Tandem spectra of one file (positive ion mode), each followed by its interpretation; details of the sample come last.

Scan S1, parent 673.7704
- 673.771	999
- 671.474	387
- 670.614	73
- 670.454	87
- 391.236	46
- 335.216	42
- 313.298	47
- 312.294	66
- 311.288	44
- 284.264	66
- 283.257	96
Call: Reads as inorganic or metal-containing ion. A better scan would help confirm this. RT 576 s.

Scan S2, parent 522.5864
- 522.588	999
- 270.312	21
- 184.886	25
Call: Reads as inorganic or metal-containing ion. A better scan would help confirm this. RT 578 s.

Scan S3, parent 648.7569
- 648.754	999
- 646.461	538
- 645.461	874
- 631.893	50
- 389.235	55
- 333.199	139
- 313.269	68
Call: Reads as inorganic or metal-containing ion. A better scan would help confirm this. RT 595 s.

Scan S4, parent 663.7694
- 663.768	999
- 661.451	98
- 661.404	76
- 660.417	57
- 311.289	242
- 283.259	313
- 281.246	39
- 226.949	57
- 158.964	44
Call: Reads as inorganic or metal-containing ion. A better scan would help confirm this. RT 593 s.

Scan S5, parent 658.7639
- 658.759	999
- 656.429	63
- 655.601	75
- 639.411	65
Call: Reads as inorganic or metal-containing ion. A better scan would help confirm this. RT 577 s.

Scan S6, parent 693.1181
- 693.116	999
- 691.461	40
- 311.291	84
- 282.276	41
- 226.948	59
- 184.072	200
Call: Reads as inorganic or metal-containing ion. A better scan would help confirm this. RT 591 s.

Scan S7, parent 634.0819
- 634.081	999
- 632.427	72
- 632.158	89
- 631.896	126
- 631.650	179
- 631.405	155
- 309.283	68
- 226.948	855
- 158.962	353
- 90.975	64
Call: Reads as inorganic or metal-containing ion. RT 597 s.

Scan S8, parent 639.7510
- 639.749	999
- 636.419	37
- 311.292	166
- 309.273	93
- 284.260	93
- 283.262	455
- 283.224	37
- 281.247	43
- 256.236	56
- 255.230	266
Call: Reads as inorganic or metal-containing ion. A better scan would help confirm this. RT 568 s.

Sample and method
Organism: Mus musculus
Acquired on: impact
Preparation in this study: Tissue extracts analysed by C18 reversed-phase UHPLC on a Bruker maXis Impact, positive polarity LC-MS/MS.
Material: uterus
Treatment: Trichomonas colonization
Method: C18 RP-UHPLC positive maXis Impact
MassIVE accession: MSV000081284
